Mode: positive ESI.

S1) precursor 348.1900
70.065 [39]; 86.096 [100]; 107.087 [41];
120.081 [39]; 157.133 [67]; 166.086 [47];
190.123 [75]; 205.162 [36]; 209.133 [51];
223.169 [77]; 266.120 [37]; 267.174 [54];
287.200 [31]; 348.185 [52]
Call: Small ions: 120.081 C8H10N+, 86.096 C5H12N+, 70.065 C4H8N+. tR 149 s.

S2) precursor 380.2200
70.065 [23] (C4H8N+); 72.081 [15] (C4H10N+); 86.096 [50] (C5H12N+);
101.071 [16] (C4H9N2O+); 116.071 [11] (C5H10NO2+); 120.081 [20] (C8H10N+);
166.087 [10] (C9H12NO2+); 187.144 [100] (C9H19N2O2+); 188.148 [10];
197.081 [11] (C10H13O4+); 215.139 [22] (C10H19N2O3+); 283.168 [11] (C17H21N3O+•);
345.151 [12]; 363.161 [19]
Call: [M+H]+ of C19H29N3O5; a weak lead is Thr-Ile-Phe, CCC(C)C(NC(=O)C(N)C(C)O)C(=O)NC(Cc1ccccc1)C(=O)O or something close to it. Class: Polypeptides. Estimated probability 0.52. tR 151 s.
Ranked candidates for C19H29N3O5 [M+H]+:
  Thr-Ile-Phe, CCC(C)C(NC(=O)C(N)C(C)O)C(=O)NC(Cc1ccccc1)C(=O)O 44%
  Thr-Leu-Phe, CC(C)CC(NC(=O)C(N)C(C)O)C(=O)NC(Cc1ccccc1)C(=O)O 7%
  other 49%

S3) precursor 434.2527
70.065 [26] (C4H8N+); 72.081 [49] (C4H10N+); 84.044 [41] (C4H6NO+);
84.081 [6] (C5H10N+); 86.096 [96] (C5H12N+); 87.100 [6];
110.071 [8] (C5H8N3+); 116.071 [6] (C5H10NO2+); 120.081 [11] (C8H10N+);
126.055 [100] (C6H8NO2+); 127.059 [7]; 204.087 [6] (C8H14NO5+);
231.170 [68] (C11H23N2O3+); 232.173 [10]
Call: Likely formula C19H35N3O8 ([M+H]+, ion C19H36N3O8+). Estimated probability 0.88. tR 152 s.

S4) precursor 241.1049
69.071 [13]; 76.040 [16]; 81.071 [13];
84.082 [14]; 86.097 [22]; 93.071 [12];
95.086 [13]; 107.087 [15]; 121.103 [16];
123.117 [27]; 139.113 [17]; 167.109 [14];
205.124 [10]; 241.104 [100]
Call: Small ions: 95.086 C7H11+, 86.097 C5H12N+, 84.082 C5H10N+, 81.071 C6H9+, 76.040 C2H6NO2+, 69.071 C5H9+. tR 153 s.

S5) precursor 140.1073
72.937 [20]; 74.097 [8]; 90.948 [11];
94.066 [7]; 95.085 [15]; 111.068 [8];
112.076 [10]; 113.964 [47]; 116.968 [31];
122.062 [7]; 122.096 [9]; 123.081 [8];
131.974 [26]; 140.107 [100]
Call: Tentative composition C8H14NO+. tR 151 s.

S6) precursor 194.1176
58.066 [18] (C3H8N+); 70.065 [6] (C4H8N+); 93.070 [6] (C7H9+);
107.050 [4] (C7H7O+ (loss of C4H9NO)); 107.087 [4]; 111.057 [4];
121.103 [4]; 135.044 [53] (C8H7O2+ (loss of C3H9N)); 136.049 [6];
145.030 [10]; 149.096 [8] (C10H13O+ (loss of CH3NO)); 177.055 [21];
177.093 [4]; 194.118 [100] (C11H16NO2+ precursor)
Call: Tentative composition C11H16NO2+. Estimated probability 0.79. tR 152 s.
Ranked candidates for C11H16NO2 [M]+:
  (4-carboxyphenyl)methyl-trimethylazanium, C[N+](C)(C)Cc1ccc(C(=O)O)cc1 16%
  other 84%

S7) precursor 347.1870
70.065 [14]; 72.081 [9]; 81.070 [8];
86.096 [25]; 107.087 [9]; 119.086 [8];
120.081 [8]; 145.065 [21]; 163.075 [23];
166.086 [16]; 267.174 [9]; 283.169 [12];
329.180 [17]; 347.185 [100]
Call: Small ions: 120.081 C8H10N+, 119.086 C9H11+, 86.096 C5H12N+, 81.070 C6H9+, 72.081 C4H10N+, 70.065 C4H8N+. Ranked ion formulas (unconfirmed): C19H28N2O2P+ 0.51; C20H28ClN2O+ 0.18. If right, neutral C19H27N2O2P, [M+H]+. tR 154 s.

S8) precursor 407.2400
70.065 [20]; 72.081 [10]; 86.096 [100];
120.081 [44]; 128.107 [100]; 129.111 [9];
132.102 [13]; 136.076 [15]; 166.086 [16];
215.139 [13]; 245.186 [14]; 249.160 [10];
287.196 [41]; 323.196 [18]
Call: Losses from the precursor: C6H10O5 to 245.186. Small ions: 120.081 C8H10N+, 86.096 C5H12N+, 72.081 C4H10N+, 70.065 C4H8N+. tR 153 s.

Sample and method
Species: Mus musculus
Mass spectrometer: Q Exactive
Preparation in this study: Fecal samples extracted and analysed by reversed-phase LC-MS/MS on a Q Exactive in positive mode; features detected and networked with GNPS, m/z 75-1000.
Method: RPLC positive mode Q Exactive
Time: age 14.5 weeks
Genotype: Ldlr knockout
Medium: high-fat diet
Health: healthy
Material: feces
Treatment: air (control)
Project: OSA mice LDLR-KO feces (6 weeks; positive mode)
